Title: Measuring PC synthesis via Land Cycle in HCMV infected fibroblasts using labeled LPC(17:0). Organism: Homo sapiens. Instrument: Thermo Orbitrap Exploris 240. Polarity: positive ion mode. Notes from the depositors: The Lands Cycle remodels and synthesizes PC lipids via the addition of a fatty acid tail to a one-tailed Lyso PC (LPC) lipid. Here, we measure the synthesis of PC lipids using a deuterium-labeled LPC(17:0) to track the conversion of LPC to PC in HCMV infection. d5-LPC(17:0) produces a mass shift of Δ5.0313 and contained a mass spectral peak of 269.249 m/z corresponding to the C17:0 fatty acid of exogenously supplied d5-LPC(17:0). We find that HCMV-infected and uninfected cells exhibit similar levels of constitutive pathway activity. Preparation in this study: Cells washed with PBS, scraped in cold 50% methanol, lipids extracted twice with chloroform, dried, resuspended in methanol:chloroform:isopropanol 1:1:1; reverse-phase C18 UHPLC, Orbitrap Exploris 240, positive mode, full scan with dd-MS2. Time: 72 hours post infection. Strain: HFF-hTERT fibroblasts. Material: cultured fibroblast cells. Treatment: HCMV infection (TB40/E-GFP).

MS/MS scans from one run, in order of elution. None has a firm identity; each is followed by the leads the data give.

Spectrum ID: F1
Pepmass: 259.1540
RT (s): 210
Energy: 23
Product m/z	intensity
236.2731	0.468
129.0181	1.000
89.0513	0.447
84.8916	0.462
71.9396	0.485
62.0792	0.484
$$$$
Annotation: Best ion formula, uncertain: C13H23O5+. This scan alone may not settle the call.

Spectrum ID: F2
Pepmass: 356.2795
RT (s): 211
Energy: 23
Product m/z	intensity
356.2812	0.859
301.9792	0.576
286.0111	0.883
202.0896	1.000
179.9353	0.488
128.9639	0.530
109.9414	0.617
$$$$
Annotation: Best ion formula, uncertain: C20H38NO4+. This scan alone may not settle the call.

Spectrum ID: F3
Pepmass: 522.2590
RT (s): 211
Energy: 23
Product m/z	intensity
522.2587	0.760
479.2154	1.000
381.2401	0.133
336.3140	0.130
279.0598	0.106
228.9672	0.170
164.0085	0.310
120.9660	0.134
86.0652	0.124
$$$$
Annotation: Ion C25H42NNaO7P+, likely [M+Na]+ of C25H42NO7P; structure open. Class: Glycerophospholipids. This scan alone may not settle the call.
Annotated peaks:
  522.2587 C25H42NNaO7P+ (precursor)
  479.2154 C23H37NaO7P+ (loss of C2H5N)
  279.0598 C8H17NaO7P+
  164.0085 C2H8NNaO4P+

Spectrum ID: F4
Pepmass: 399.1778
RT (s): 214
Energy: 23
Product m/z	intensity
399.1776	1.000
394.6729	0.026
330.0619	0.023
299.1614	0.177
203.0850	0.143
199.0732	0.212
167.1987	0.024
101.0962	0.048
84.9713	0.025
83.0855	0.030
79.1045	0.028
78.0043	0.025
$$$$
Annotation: Best ion formula, uncertain: C21H28NaO6+. This scan alone may not settle the call. The spectrum may be mixed.
Annotated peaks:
  399.1776 C21H28NaO6+ (precursor)
  299.1614 C17H24NaO3+
  203.0850 C16H11+
  199.0732 C11H12NaO2+
  101.0962 C6H13O+
  83.0855 C6H11+

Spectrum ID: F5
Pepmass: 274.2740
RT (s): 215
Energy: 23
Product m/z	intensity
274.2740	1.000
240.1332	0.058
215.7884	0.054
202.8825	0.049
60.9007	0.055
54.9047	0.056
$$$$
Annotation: Best ion formula, uncertain: C16H36NO2+.

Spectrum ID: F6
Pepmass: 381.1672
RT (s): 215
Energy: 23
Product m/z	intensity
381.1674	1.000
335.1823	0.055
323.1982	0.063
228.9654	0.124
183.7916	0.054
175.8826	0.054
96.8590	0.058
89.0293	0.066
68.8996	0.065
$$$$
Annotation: Best ion formula, uncertain: C21H26NaO5+. This ion alone may not settle the call.

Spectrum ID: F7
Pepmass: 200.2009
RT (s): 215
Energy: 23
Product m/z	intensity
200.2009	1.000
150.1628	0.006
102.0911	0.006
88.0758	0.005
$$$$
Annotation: Ion C12H26NO+, likely [M+H]+ of C12H25NO; structure open.
Annotated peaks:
  200.2009 C12H26NO+ (precursor)
  102.0911 C5H12NO+ (loss of C7H14)
  88.0758 C4H10NO+
Possible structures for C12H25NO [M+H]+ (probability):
  Dodecanamide, CCCCCCCCCCCC(N)=O (0.37)
  N-(8-methylnonyl)acetamide, CC(=O)NCCCCCCCC(C)C (0.07)
  N-octylbutanamide, CCCCCCCCNC(=O)CCC (0.04)
  not listed (0.52)

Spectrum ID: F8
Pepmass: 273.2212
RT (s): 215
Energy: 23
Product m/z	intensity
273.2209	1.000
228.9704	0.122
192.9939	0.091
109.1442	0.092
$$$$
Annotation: Best ion formula, uncertain: C19H29O+. This scan alone may not settle the call. The spectrum may be mixed.

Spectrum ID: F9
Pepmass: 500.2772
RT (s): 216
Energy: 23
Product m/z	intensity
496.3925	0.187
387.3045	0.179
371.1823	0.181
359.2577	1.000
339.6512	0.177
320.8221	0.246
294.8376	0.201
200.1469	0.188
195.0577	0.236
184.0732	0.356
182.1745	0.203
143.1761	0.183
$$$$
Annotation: Composition C25H43NO7P+; not identified further. This scan alone may not settle the call.

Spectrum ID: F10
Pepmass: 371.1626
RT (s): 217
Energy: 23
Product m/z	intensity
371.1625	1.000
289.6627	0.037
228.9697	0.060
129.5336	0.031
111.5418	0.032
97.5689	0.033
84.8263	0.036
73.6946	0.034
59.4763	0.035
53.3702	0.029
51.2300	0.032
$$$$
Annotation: Reads as siloxane background ion. This scan alone may not settle the call.

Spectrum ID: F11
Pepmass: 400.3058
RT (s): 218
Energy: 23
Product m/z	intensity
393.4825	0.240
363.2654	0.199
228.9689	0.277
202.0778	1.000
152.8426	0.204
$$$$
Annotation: Best ion formula, uncertain: C22H42NO5+. This scan alone may not settle the call.

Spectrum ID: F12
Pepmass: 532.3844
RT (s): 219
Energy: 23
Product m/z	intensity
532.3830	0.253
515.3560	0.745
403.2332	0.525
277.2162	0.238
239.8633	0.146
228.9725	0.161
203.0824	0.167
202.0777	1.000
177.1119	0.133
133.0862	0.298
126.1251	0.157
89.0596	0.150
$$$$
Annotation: Tentatively CC(C)(C)CC(C)(C)c1ccc(OCCOCCOCCOCCOCCOCCOCCO)cc1 (C28H50O8, [M+NH4]+). Class: Benzene and substituted derivatives.
Annotated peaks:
  532.3830 C28H54NO8+ (precursor)
  403.2332 C20H35O8+
  277.2162 C18H29O2+
  202.0777 C16H10+•
Possible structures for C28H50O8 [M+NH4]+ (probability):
  CC(C)(C)CC(C)(C)c1ccc(OCCOCCOCCOCCOCCOCCOCCO)cc1 (0.67)
  CCCCCC(C)(C)c1ccc(OCCOCCOCCOCCOCCOCCOCCO)cc1 (0.04)
  not listed (0.29)

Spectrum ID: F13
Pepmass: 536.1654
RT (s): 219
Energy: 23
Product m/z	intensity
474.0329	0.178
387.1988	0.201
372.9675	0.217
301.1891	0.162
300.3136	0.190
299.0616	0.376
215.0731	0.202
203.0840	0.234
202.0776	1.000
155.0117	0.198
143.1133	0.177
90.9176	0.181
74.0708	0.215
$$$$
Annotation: Reads as siloxane background ion. This scan alone may not settle the call.

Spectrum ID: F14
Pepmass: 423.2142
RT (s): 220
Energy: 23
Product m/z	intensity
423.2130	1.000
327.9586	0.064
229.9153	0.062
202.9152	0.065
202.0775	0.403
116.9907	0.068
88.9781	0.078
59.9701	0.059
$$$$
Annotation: Candidate ion formulas, none certain: C20H36ClO7+ (score 0.13, explains 29%).

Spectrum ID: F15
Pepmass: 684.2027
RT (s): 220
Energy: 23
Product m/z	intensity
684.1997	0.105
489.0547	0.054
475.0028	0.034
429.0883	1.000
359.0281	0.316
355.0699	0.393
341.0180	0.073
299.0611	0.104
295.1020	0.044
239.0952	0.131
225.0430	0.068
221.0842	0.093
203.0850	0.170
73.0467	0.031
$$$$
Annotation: Reads as siloxane background ion.

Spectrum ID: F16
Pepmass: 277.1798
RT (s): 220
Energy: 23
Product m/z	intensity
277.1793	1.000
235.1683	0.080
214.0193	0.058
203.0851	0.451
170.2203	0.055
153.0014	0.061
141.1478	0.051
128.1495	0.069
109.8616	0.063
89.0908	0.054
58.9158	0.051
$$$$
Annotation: Best ion formula, uncertain: C17H25O3+. This scan alone may not settle the call.

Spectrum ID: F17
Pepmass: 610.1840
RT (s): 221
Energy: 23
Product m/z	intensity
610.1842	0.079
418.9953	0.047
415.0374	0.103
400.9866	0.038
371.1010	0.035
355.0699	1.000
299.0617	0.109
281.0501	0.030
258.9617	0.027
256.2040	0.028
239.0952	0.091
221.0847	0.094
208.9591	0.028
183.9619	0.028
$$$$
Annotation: Reads as siloxane background ion.

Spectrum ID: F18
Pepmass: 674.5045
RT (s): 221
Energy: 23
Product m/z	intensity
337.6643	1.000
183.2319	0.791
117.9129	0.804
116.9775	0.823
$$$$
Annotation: Reads as inorganic or metal-containing ion.

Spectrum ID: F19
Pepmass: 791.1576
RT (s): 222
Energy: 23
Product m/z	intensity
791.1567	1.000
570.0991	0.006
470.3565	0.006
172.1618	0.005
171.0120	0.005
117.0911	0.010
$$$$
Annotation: Best ion formula, uncertain: C40H32NaO16+. This ion alone may not settle the call.

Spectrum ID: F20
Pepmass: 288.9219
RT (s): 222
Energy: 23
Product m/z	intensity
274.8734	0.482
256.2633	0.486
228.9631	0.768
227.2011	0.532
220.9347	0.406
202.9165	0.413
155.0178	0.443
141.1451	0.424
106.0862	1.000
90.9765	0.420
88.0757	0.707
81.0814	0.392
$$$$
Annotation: Reads as inorganic or metal-containing ion. This scan alone may not settle the call.

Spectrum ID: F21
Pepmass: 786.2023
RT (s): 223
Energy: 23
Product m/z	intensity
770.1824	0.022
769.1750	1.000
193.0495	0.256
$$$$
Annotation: [M+NH4]+ of C40H32O16, probably O=C1OCCOC(=O)c2ccc(cc2)C(=O)OCCOC(=O)c2ccc(cc2)C(=O)OCCOC(=O)c2ccc(cc2)C(=O)OCCOC(=O)c2ccc1cc2.
Annotated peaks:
  769.1750 C40H33O16+ (loss of NH3)
  193.0495 C10H9O4+
Possible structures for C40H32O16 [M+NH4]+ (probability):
  O=C1OCCOC(=O)c2ccc(cc2)C(=O)OCCOC(=O)c2ccc(cc2)C(=O)OCCOC(=O)c2ccc(cc2)C(=O)OCCOC(=O)c2ccc1cc2 (0.72)
  not listed (0.28)

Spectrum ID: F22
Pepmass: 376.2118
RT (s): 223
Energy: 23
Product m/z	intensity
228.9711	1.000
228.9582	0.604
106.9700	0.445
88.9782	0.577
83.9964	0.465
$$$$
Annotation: Best ion formula, uncertain: C21H30NO5+. This scan alone may not settle the call. Some main peaks are unassigned, so the spectrum may be mixed.

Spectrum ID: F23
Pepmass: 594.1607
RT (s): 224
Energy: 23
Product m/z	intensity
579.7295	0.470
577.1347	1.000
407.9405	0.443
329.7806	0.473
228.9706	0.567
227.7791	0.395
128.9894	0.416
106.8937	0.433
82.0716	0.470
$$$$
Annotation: Best ion formula, uncertain: C30H28NO12+. This scan alone may not settle the call. Some main peaks are unassigned, so the spectrum may be mixed.

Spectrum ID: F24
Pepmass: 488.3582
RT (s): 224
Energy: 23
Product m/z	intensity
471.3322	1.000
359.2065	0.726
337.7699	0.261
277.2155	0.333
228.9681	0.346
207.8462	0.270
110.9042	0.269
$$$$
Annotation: Tentatively CC(C)(C)CC(C)(C)c1ccc(OCCOCCOCCOCCOCCOCCO)cc1 (C26H46O7, [M+NH4]+).
Annotated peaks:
  471.3322 C26H47O7+ (loss of NH3)
  359.2065 C18H31O7+
Possible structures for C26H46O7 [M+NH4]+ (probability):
  CC(C)(C)CC(C)(C)c1ccc(OCCOCCOCCOCCOCCOCCO)cc1 (0.61)
  not listed (0.39)

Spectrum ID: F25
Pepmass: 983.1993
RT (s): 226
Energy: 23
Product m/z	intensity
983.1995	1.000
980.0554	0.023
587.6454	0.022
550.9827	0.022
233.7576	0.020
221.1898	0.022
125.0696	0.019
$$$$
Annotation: Composition C50H40NaO20+; not identified further. This ion alone may not settle the call.

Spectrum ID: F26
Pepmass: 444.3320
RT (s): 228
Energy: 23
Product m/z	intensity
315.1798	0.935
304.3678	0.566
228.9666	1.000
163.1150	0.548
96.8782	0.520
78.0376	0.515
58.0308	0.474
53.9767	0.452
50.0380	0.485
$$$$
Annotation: Best ion formula, uncertain: C24H46NO6+. This scan alone may not settle the call. Some main peaks are unassigned, so the spectrum may be mixed.

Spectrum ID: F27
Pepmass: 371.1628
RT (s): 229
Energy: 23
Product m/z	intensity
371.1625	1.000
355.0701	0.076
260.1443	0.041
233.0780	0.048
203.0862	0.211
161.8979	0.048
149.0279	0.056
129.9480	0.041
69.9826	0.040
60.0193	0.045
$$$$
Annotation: Reads as siloxane background ion. This scan alone may not settle the call.

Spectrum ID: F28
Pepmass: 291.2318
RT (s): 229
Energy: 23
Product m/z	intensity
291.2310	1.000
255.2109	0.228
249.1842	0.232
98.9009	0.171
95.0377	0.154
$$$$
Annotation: Best ion formula, uncertain: C19H31O2+.
Annotated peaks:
  291.2310 C19H31O2+ (precursor)
  255.2109 C19H27+ (loss of 2 H2O)
  249.1842 C16H25O2+ (loss of C3H6)
Possible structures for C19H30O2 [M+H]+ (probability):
  Androsterone, CC12CCC3C(CCC4CC(O)CCC43C)C1CCC2=O (0.30)
  not listed (0.70)

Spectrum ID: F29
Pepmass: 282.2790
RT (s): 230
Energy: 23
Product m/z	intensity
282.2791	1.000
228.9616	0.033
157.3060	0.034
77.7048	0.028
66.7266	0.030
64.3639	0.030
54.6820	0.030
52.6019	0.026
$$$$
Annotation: Best ion formula, uncertain: C18H36NO+. This scan alone may not settle the call.
